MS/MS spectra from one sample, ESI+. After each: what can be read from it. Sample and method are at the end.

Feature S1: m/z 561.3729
15 to 50%: [93.070 [C7H9+] 109.101 [C8H13+] 137.096 [C9H13O+] 161.133 [C12H17+] 163.112 [C11H15O+] 169.101 [C13H13+] 171.117 [C13H15+] 173.096 [C12H13O+] 173.133 [C13H17+] 183.117 [C14H15+] 185.133 [C14H17+] 195.117 [C15H15+] 209.133 [C16H17+] 215.143 [C15H19O+]]
over 50%: [105.070 [C8H9+] 107.086 [C8H11+] 119.086 [C9H11+] 131.086 [C10H11+] 133.101 [C10H13+] 143.086 [C11H11+] 145.101 [C11H13+] 157.101 [C12H13+] 159.081 [C11H11O+] 159.117 [C12H15+] 161.096 [C11H13O+] 187.112 [C13H15O+] 197.133 [C15H17+] 213.127 [C15H17O+]]
Call: Tentative composition C40H49O2+. Likely class: Prenol lipids. Confidence 0.78. RT 9.0 min.

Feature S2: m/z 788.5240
up to 15%: [86.097 [C5H12N+] 91.054 [C7H7+] 105.070 [C8H9+] 109.101 [C8H13+] 117.070 [C9H9+] 119.086 [C9H11+] 121.101 [C9H13+] 123.117 [C9H15+] 131.086 [C10H11+] 133.101 [C10H13+] 145.101 [C11H13+] 147.117 [C11H15+] 149.133 [C11H17+] 159.117 [C12H15+] 173.132 [C13H17+] 201.164 [C15H21+] 215.180 [C16H23+] 267.211 [C20H27+] 285.221 [C20H29O+] 359.259 [C23H35O3+]]
15 to 50%: [79.055 [C6H7+] 81.070 [C6H9+] 93.070 [C7H9+] 95.086 [C7H11+] 107.086 [C8H11+] 135.117 [C10H15+]]
over 50%: [184.074 [C5H15NO4P+] 307.227 [C19H31O3+]]
Call: Tentative composition C45H75NO8P+. Confidence 0.75. RT 9.0 min.

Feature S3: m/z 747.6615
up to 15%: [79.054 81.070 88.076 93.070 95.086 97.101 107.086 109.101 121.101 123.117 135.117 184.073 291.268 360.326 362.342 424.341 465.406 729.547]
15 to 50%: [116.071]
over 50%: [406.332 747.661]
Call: Small ions: 116.071 C5H10NO2+, 109.101 C8H13+, 95.086 C7H11+, 81.070 C6H9+. Candidate ion formulas, none certain: C46H87N2O5+ 0.34. RT 9.0 min.

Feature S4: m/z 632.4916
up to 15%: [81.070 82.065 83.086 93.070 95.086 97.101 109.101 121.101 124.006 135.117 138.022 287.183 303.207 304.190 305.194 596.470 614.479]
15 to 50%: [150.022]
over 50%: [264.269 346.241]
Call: Candidate ion formulas, none certain: C35H70NO6S+ 0.51. If right, neutral C35H69NO6S, [M+H]+. Assuming C35H70NO6S+: fragments: 346.241 C18H36NO3S+, 264.269 C18H34N+, 150.022 C4H8NO3S+, 124.006 C2H6NO3S+, 95.086 C7H11+, 83.086 C6H11+, 82.065 C5H8N+. RT 9.0 min.

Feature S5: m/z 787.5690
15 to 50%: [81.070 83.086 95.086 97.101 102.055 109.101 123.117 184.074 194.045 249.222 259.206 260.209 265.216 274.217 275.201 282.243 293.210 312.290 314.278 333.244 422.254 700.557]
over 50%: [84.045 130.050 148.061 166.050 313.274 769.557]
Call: Neutral losses: H2O to 769.557. Small ions: 130.050 C5H8NO3+, 123.117 C9H15+, 109.101 C8H13+, 102.055 C4H8NO2+, 97.101 C7H13+, 95.086 C7H11+, 84.045 C4H6NO+, 83.086 C6H11+, 81.070 C6H9+. Often a marker: 84.045 (glutamate or glutamine fragment); isomers are possible. RT 9.1 min.

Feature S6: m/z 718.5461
up to 15%: [81.070 [C6H9+] 83.086 [C6H11+] 95.086 [C7H11+] 97.101 [C7H13+] 109.101 [C8H13+] 111.117 123.117 184.073 254.285 [C17H36N+] 258.243 [C15H32NO2+] 302.305 506.493 [C33H64NO2+] 510.488 [C32H64NO3+] 528.499 700.534]
15 to 50%: [266.284 [C18H36N+] 284.295 [C18H38NO+] 542.515 [C33H68NO4+]]
over 50%: [524.504 [C33H66NO3+]]
Call: [M+H]+ of C39H75NO10; a weak lead is CCCCCCCCCCCCCCCC(O)C(COC1OC(C(=O)O)C(O)C(O)C1O)NC(=O)C(O)CCCCCCCCCCCCC or something close to it. Confidence 0.53. RT 9.1 min.
Structure candidates for C39H75NO10 [M+H]+, most likely first: CCCCCCCCCCCCCCCC(O)C(COC1OC(C(=O)O)C(O)C(O)C1O)NC(=O)C(O)CCCCCCCCCCCCC 53%; something else 47%

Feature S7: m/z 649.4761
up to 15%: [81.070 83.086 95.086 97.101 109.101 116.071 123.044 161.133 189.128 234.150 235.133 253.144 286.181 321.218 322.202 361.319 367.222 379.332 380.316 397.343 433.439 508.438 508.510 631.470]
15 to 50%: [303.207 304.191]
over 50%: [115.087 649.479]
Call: Small ions: 161.133 C12H17+, 123.044 C7H7O2+, 116.071 C5H10NO2+, 115.087 C5H11N2O+, 109.101 C8H13+, 97.101 C7H13+, 95.086 C7H11+, 83.086 C6H11+, 81.070 C6H9+. RT 9.1 min.

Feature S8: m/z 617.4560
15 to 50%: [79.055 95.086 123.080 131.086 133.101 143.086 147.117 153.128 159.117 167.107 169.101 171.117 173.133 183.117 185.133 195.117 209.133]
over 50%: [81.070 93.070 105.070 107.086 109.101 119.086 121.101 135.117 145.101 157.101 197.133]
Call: Candidate ion formulas, none certain: C41H61O4+ 0.62. If right, neutral C41H60O4, [M+H]+. Assuming C41H61O4+: assigned ions: 209.133 C16H17+, 197.133 C15H17+, 195.117 C15H15+, 185.133 C14H17+, 183.117 C14H15+, 173.133 C13H17+, 171.117 C13H15+, 169.101 C13H13+, 167.107 C10H15O2+, 159.117 C12H15+, 157.101 C12H13+, 153.128 C10H17O+, 147.117 C11H15+, 145.101 C11H13+, 143.086 C11H11+, 135.117 C10H15+, 133.101 C10H13+, 131.086 C10H11+, 123.080 C8H11O+, 121.101 C9H13+, 119.086 C9H11+, 109.101 C8H13+, 107.086 C8H11+, 105.070 C8H9+, 95.086 C7H11+, 93.070 C7H9+, 81.070 C6H9+, 79.055 C6H7+. RT 9.1 min.

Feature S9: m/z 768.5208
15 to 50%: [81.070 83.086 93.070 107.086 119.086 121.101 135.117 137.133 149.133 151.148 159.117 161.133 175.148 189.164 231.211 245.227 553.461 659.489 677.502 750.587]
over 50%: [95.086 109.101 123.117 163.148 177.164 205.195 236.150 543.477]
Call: Small ions: 163.148 C12H19+, 161.133 C12H17+, 159.117 C12H15+, 151.148 C11H19+, 149.133 C11H17+, 137.133 C10H17+, 135.117 C10H15+, 123.117 C9H15+, 121.101 C9H13+, 119.086 C9H11+, 109.101 C8H13+, 107.086 C8H11+, 95.086 C7H11+, 93.070 C7H9+, 83.086 C6H11+, 81.070 C6H9+. RT 9.1 min.

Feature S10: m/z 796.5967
up to 15%: [79.054 81.070 [C6H9+] 83.086 [C6H11+] 84.081 [C5H10N+] 93.070 [C7H9+] 95.086 [C7H11+] 100.076 [C5H10NO+] 109.101 119.086 121.101 [C9H13+] 135.117 [C10H15+] 149.133 160.097 165.127 236.149 [C10H22NO5+] 289.216 [C19H29O2+] 472.364 [C26H50NO6+] 490.372 [C26H52NO7+] 522.342 [C29H48NO7+] 595.582 [C42H75O+] 613.591 [C42H77O2+] 645.618 796.601 [precursor]]
15 to 50%: [118.086 [C5H12NO2+] 184.073 [C9H12O4+•] 540.354 [C29H50NO8+]]
over 50%: [252.145 [C10H22NO6+] 778.583 [C45H80NO9+ (loss of H2O)]]
Call: Tentative composition C45H82NO10+. Confidence 0.51. RT 9.1 min.

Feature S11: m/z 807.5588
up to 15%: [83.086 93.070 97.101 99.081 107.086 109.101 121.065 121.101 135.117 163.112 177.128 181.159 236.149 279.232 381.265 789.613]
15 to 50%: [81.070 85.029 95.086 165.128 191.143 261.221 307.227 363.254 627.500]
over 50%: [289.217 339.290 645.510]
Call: Small ions: 165.128 C11H17O+, 163.112 C11H15O+, 135.117 C10H15+, 121.101 C9H13+, 109.101 C8H13+, 107.086 C8H11+, 99.081 C6H11O+, 97.101 C7H13+, 95.086 C7H11+, 93.070 C7H9+, 85.029 C4H5O2+, 83.086 C6H11+, 81.070 C6H9+. RT 9.2 min.

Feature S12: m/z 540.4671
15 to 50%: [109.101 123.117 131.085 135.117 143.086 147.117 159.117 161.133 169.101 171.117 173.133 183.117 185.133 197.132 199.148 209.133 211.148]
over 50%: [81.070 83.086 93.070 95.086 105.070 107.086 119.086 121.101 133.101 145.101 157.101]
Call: Small ions: 173.133 C13H17+, 171.117 C13H15+, 169.101 C13H13+, 161.133 C12H17+, 159.117 C12H15+, 157.101 C12H13+, 147.117 C11H15+, 145.101 C11H13+, 143.086 C11H11+, 135.117 C10H15+, 133.101 C10H13+, 131.085 C10H11+, 123.117 C9H15+, 121.101 C9H13+, 119.086 C9H11+, 109.101 C8H13+, 107.086 C8H11+, 105.070 C8H9+, 95.086 C7H11+, 93.070 C7H9+, 83.086 C6H11+, 81.070 C6H9+. RT 9.2 min.

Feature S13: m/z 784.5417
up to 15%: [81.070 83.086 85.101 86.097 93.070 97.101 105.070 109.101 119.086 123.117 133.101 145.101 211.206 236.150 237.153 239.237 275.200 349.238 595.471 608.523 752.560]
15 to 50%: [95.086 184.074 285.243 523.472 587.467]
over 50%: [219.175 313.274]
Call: Small ions: 119.086 C9H11+, 109.101 C8H13+, 95.086 C7H11+, 93.070 C7H9+, 86.097 C5H12N+, 85.101 C6H13+, 83.086 C6H11+, 81.070 C6H9+. RT 9.2 min.

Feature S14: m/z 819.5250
up to 15%: [105.070 [C8H9+] 130.065 132.081 154.159 158.117 166.087 216.139 [C14H18NO+] 220.097 [C12H14NO3+] 234.149 [C14H20NO2+] 288.160 [C17H22NO3+] 294.280 312.290 [C19H38NO2+] 333.181 [C18H25N2O4+] 373.249 [C22H33N2O3+] 401.243 [C23H33N2O4+] 442.333 [C28H44NO3+] 459.358 [C28H47N2O3+] 527.420 [C33H55N2O3+] 555.416 [C34H55N2O4+] 644.467 819.514]
15 to 50%: [86.097 [C5H12N+] 305.186 [C17H25N2O3+] 791.532 [C46H71N4O7+ (loss of CO)]]
over 50%: [120.081 [C8H10N+] 188.144 [C13H18N+]]
Call: C47H71N4O8+; most likely C47H70N4O8 as [M+H]+. No structure assigned. Confidence 0.75. RT 9.2 min.

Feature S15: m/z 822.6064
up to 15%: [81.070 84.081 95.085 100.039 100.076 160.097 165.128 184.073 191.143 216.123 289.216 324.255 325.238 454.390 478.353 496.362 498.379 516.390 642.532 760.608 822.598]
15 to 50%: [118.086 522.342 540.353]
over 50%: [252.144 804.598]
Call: Neutral losses: H2O to 804.598. Small ions: 118.086 C5H12NO2+, 100.076 C5H10NO+, 84.081 C5H10N+. RT 9.2 min.

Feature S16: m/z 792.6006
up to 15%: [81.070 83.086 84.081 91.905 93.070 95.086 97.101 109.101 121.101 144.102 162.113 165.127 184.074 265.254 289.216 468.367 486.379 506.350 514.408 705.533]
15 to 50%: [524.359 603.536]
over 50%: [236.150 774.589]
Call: Neutral losses: H2O to 774.589. Small ions: 144.102 C7H14NO2+, 95.086 C7H11+. RT 9.2 min.

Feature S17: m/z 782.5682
up to 15%: [81.070 95.085 109.101 118.086 [C5H12NO2+] 137.059 162.113 [C7H16NO3+] 165.127 252.145 253.147 289.216 [C19H29O2+] 290.220 313.274 [C19H37O3+] 314.278 364.254 494.310 499.375 500.380 517.394 518.396 620.495]
15 to 50%: [144.102 [C7H14NO2+] 184.074 456.369 474.379 512.322]
over 50%: [236.149 [C10H22NO5+] 750.552 782.568 [precursor]]
Call: Composition C42H82NNaO8P+; not identified further. Likely class: Glycerophospholipids. A better scan would help confirm this. Confidence 0.91. RT 9.3 min.

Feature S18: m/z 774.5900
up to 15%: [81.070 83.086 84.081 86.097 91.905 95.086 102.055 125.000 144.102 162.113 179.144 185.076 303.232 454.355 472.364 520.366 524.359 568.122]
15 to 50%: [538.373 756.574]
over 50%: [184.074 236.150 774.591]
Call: Small ions: 86.097 C5H12N+, 84.081 C5H10N+. RT 9.3 min.

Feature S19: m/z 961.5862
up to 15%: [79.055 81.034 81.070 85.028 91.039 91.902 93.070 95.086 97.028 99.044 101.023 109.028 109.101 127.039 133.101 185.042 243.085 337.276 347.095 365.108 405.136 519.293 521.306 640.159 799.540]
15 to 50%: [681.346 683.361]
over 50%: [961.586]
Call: Small ions: 133.101 C10H13+, 127.039 C6H7O3+, 109.101 C8H13+, 109.028 C6H5O2+, 101.023 C4H5O3+, 97.028 C5H5O2+, 95.086 C7H11+, 93.070 C7H9+, 91.039 C3H7O3+, 85.028 C4H5O2+, 81.070 C6H9+, 81.034 C5H5O+, 79.055 C6H7+. RT 9.3 min.

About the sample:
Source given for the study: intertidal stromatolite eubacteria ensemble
Mass spectrometer: Q Exactive
Preparation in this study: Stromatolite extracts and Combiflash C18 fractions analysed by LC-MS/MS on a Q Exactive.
Flag: 7
Setting: intertidal pool
Material: stromatolite
Data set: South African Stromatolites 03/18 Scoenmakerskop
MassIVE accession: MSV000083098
